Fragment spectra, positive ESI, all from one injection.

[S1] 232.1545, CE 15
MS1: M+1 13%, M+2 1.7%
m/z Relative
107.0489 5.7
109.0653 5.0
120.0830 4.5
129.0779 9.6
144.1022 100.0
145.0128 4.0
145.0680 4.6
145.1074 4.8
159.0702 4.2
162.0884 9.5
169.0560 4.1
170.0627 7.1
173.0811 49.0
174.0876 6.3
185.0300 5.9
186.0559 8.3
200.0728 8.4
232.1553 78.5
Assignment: Ion formula probably C11H22NO4+. Retention 113 s.
Peak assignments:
  107.0489 C7H7O+
  109.0653 C7H9O+
  144.1022 C7H14NO2+
  173.0811 C8H13O4+
  232.1553 C11H22NO4+ (precursor)

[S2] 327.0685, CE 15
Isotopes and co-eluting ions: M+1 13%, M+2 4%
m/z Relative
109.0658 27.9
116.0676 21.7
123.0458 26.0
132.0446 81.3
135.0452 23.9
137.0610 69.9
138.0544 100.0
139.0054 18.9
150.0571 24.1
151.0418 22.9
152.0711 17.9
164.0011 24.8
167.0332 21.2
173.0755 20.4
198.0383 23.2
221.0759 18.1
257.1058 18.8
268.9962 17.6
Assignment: Ion formula probably C12H16NaO9+. This spectrum alone may not be enough to confirm it. Much of the strong signal is not assigned to this ion. Retention 114 s.

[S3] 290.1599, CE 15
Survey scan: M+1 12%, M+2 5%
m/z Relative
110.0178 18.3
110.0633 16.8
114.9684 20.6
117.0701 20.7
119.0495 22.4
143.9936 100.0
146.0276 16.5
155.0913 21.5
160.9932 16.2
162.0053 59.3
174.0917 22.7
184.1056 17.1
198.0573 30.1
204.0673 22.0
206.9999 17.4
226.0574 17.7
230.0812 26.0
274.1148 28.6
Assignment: Ion formula probably C13H24NO6+. This scan alone may not settle the call. Much of the strong signal is not assigned to this ion. Retention 114 s.

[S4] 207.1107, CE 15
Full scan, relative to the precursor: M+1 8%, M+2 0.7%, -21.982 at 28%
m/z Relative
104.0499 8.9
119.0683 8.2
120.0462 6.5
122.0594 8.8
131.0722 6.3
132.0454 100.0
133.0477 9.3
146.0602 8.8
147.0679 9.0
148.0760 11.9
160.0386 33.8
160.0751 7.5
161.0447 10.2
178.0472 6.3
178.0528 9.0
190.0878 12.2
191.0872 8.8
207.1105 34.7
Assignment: Ion formula probably C11H15N2O2+. This spectrum alone may not be enough to confirm it. Retention 117 s.
Peak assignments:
  104.0499 C7H6N+
  122.0594 C7H8NO+
  132.0454 C8H6NO+
  146.0602 C9H8NO+
  148.0760 C9H10NO+
  160.0751 C10H10NO+
  190.0878 C11H12NO2+

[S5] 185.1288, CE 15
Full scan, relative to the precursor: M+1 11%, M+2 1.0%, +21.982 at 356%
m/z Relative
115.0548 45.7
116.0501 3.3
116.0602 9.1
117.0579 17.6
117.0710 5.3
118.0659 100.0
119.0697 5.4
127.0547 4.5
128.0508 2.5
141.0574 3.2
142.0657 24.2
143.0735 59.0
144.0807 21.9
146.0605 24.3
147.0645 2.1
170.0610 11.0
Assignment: Ion formula probably C9H17N2O2+. Much of the strong signal is not assigned to this ion. Retention 119 s.

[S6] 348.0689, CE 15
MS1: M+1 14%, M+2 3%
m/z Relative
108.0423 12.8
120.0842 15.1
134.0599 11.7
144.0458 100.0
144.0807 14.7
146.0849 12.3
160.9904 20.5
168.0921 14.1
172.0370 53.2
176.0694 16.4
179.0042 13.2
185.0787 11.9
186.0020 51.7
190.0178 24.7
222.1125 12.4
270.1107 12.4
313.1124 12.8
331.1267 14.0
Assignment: Likely formula C14H15NO8 ([M+Na]+, ion C14H15NNaO8+). This scan alone may not settle the call. Retention 119 s.
Peak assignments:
  108.0423 C4H7NNaO+
  134.0599 C8H8NO+
  144.0458 C9H6NO+
  144.0807 C10H10N+
  172.0370 C8H7NNaO2+

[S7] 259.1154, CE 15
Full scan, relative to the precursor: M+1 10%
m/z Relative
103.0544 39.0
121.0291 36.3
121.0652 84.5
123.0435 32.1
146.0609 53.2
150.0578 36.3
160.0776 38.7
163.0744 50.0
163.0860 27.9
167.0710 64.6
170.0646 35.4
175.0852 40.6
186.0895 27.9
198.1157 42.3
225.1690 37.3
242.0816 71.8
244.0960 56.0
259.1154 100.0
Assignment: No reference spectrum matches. Formula: undetermined. Fragments with one fitting formula: 103.0544 C8H7+. Retention 121 s.

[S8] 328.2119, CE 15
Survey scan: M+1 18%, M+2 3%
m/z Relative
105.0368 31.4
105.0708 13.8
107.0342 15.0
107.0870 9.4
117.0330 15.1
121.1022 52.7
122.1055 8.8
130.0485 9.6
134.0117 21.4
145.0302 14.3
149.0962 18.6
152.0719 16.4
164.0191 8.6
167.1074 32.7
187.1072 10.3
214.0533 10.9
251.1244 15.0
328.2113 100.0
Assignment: Ion formula probably C17H30NO5+. Retention 122 s.
Peak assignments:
  105.0708 C8H9+
  107.0342 C3H7O4+
  107.0870 C8H11+
  117.0330 C8H5O+
  121.1022 C9H13+
  149.0962 C10H13O+
  152.0719 C8H10NO2+
  167.1074 C10H15O2+
  328.2113 C17H30NO5+ (precursor)

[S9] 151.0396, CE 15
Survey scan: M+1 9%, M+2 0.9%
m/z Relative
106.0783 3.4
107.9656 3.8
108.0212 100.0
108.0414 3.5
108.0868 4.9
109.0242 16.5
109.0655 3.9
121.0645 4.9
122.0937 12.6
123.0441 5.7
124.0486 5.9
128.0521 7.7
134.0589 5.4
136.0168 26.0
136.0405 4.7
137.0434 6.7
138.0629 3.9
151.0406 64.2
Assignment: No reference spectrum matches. Tentative formulas, best first: C8H7O3+ (score 0.74, explains 31%). Retention 122 s.

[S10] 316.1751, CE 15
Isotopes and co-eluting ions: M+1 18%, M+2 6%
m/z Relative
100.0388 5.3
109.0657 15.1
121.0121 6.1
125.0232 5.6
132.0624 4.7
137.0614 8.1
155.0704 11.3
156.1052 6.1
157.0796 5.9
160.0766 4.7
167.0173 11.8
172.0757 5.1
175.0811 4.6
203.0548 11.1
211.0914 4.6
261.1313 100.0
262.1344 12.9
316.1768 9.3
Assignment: Ion formula C15H26NO6+; adduct and structure open. This scan alone may not settle the call. Retention 123 s.
Peak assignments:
  100.0388 C4H6NO2+
  109.0657 C7H9O+
  121.0121 C3H5O5+
  125.0232 C6H5O3+
  155.0704 C8H11O3+
  160.0766 C10H10NO+
  172.0757 C11H10NO+
  203.0548 C8H11O6+
  261.1313 C12H21O6+
  316.1768 C15H26NO6+ (precursor)

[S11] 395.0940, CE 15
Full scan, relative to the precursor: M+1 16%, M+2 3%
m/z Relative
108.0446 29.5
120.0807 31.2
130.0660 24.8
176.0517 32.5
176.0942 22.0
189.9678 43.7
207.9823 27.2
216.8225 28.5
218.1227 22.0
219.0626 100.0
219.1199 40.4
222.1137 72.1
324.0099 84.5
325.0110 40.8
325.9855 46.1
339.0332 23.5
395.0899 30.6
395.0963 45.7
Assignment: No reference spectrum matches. Formula: undetermined. Precursor loses C4H8 to 339.0332, C6H8O6 to 219.0626. Fragments with one fitting formula: 130.0660 C9H8N+, 120.0807 C8H10N+. Commonly read as 130.0660 (indole methylene), 120.0807 (phenylalanine immonium), though other structures fit. Retention 127 s.

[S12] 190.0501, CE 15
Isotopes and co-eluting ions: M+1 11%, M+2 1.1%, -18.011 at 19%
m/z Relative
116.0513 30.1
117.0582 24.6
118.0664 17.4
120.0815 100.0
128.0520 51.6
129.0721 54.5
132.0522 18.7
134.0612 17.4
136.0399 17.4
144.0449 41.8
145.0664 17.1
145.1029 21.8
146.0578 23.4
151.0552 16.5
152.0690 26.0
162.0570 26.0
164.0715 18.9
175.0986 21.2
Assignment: Ion formula probably C10H8NO3+. Much of the strong signal is not assigned to this ion. Retention 127 s.

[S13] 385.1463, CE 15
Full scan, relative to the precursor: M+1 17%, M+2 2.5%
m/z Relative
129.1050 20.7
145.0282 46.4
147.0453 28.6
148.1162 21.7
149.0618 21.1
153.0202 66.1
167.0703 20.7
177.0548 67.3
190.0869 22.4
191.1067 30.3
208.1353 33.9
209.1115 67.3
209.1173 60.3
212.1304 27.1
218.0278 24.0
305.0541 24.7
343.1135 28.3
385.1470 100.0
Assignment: Ion formula C16H26NaO9+; adduct and structure open. This scan alone may not settle the call. Much of the strong signal is not assigned to this ion. Retention 128 s.

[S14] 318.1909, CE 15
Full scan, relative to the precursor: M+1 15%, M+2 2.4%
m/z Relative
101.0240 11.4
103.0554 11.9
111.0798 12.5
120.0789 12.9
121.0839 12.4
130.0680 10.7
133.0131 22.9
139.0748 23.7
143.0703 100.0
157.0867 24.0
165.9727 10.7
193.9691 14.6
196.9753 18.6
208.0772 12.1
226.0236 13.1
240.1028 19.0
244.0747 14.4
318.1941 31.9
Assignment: Ion formula probably C15H28NO6+. Retention 130 s.
Peak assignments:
  101.0240 C4H5O3+
  103.0554 C8H7+
  111.0798 C7H11O+
  133.0131 C4H5O5+
  139.0748 C8H11O2+
  143.0703 C7H11O3+
  157.0867 C8H13O3+
  318.1941 C15H28NO6+ (precursor)

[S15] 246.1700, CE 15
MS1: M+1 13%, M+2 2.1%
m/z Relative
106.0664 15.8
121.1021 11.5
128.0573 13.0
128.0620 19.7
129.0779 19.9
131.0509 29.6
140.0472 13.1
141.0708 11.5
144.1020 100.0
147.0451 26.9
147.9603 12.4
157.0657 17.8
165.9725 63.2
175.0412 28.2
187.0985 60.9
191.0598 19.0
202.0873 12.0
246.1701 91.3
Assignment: Ion formula C12H24NO4+; adduct and structure open. This scan alone may not settle the call. Much of the strong signal is not assigned to this ion. Retention 131 s.

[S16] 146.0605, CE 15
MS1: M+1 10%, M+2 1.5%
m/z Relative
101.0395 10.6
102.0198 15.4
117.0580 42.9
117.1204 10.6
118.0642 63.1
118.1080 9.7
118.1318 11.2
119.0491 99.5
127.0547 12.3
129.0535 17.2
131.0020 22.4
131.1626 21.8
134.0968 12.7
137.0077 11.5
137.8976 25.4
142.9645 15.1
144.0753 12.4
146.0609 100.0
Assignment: Ion formula probably C9H8NO+. Retention 133 s.
Peak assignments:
  101.0395 C8H5+
  118.0642 C8H8N+
  119.0491 C8H7O+
  146.0609 C9H8NO+ (precursor)

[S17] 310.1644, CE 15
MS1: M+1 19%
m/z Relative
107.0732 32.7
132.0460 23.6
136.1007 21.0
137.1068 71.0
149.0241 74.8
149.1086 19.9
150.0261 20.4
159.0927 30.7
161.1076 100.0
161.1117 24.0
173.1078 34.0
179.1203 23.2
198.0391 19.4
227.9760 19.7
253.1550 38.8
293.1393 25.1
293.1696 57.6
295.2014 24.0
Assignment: Ion formula C16H24NO5+; adduct and structure open. This scan alone may not settle the call. Much of the strong signal is not assigned to this ion. Retention 136 s.

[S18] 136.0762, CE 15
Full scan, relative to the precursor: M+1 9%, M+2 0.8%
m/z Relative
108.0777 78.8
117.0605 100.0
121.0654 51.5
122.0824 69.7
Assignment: Ion formula probably C8H10NO+. Much of the strong signal is not assigned to this ion. Retention 140 s.

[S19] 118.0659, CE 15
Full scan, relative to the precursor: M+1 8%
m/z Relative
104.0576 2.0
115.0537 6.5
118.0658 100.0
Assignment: Ion formula probably C8H8N+. This scan alone may not settle the call. Retention 142 s.

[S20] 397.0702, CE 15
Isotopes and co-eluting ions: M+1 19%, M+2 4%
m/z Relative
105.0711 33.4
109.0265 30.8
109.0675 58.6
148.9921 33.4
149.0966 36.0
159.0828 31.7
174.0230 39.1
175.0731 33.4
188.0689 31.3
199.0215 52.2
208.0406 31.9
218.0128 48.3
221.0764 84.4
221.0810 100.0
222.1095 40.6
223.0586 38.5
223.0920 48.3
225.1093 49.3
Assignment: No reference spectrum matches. Formula: undetermined. Fragments with one fitting formula: 105.0711 C8H9+. Retention 144 s.

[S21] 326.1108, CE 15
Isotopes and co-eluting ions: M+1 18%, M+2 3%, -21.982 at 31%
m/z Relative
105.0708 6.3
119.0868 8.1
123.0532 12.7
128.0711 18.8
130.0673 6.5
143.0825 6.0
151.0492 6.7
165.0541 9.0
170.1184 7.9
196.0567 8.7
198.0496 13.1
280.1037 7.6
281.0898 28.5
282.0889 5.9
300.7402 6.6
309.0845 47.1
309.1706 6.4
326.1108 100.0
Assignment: Likely indol-3-ylacetylglutamine, NC(=O)CCC(NC(=O)Cc1c[nH]c2ccccc12)C(=O)O (C15H17N3O4, [M+Na]+). This scan alone may not settle the call. Retention 146 s.
Chance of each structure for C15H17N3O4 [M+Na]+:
  indol-3-ylacetylglutamine, NC(=O)CCC(NC(=O)Cc1c[nH]c2ccccc12)C(=O)O, p=0.70
  NC(=O)CCC(NC(=O)Cc1cc2ccccc2[nH]1)C(=O)O, p=0.03
  other, p=0.27
Peak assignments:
  105.0708 C8H9+
  119.0868 C9H11+
  123.0532 C4H8N2NaO+
  128.0711 C6H10NO2+
  165.0541 C9H9O3+
  196.0567 C7H11NNaO4+
  280.1037 C14H15N3NaO2+
  281.0898 C14H14N2NaO3+
  309.0845 C15H14N2NaO4+
  326.1108 C15H17N3NaO4+ (precursor)

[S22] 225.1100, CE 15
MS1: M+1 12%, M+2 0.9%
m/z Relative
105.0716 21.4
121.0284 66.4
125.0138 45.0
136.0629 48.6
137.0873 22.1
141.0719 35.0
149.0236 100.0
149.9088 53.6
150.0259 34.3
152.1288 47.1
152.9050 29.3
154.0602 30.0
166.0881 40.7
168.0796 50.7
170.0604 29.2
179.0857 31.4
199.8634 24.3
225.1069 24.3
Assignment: Ion formula probably C12H17O4+. This spectrum alone may not be enough to confirm it. Much of the strong signal is not assigned to this ion. Retention 147 s.

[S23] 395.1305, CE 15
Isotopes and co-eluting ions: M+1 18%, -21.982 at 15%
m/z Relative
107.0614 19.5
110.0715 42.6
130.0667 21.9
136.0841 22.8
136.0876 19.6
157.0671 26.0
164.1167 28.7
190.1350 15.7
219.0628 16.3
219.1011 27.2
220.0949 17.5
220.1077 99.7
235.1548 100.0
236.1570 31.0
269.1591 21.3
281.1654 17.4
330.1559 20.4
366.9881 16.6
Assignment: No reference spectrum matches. Formula: undetermined. Precursor loses C6H8O6 to 219.1011. Retention 147 s.

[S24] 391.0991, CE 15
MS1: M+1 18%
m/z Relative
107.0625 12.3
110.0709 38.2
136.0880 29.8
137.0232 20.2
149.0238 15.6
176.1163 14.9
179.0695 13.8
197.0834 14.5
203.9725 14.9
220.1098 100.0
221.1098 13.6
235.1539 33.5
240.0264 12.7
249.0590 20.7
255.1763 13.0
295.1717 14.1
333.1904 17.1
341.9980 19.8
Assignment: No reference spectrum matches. Tentative formulas, best first: C13H20N4O8P+ (score 0.13, explains 78%); C17H20N4O3PS+ (score 0.11, explains 78%); C18H20ClN4O2S+ (score 0.11, explains 78%). Retention 148 s.

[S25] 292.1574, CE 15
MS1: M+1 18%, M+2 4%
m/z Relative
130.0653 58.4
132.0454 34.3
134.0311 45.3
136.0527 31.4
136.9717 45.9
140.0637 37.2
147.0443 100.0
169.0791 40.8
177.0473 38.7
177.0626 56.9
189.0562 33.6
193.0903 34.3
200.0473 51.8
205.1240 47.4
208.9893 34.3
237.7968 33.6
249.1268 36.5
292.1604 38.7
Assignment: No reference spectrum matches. Formula: undetermined. Fragments with one fitting formula: 130.0653 C9H8N+. Commonly read as 130.0653 (indole methylene), though other structures fit. Retention 148 s.

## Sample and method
MS platform: Waters SYNAPT G2-S
